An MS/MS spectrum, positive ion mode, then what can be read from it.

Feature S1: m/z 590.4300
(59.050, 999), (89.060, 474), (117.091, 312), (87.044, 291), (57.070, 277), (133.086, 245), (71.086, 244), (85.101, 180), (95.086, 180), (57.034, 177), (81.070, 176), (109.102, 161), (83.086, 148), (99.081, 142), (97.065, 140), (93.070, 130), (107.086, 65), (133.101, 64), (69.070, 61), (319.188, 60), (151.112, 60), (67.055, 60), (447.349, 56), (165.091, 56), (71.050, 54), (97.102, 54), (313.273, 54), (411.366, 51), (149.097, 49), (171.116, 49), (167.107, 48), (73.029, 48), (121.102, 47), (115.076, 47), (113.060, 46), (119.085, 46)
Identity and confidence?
By mass alone: 151.112 C10H15O+, 133.101 C10H13+, 109.102 C8H13+, 107.086 C8H11+, 99.081 C6H11O+, 97.102 C7H13+, 95.086 C7H11+, 93.070 C7H9+, 89.060 C4H9O2+, 87.044 C4H7O2+, 85.101 C6H13+, 83.086 C6H11+, 81.070 C6H9+, 71.086 C5H11+, 71.050 C4H7O+, 69.070 C5H9+, 67.055 C5H7+, 59.050 C3H7O+, 57.070 C4H9+, 57.034 C3H5O+. Commonly read as 89.060 (polyethylene glycol unit), though other structures fit. It comes off at 308 s.

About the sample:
Organism or sample type: Homo sapiens
MS platform: Q Exactive
Material: arm skin swab
Method: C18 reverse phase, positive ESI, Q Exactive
Time: day 0
Extract: ethanol-water (9:1)
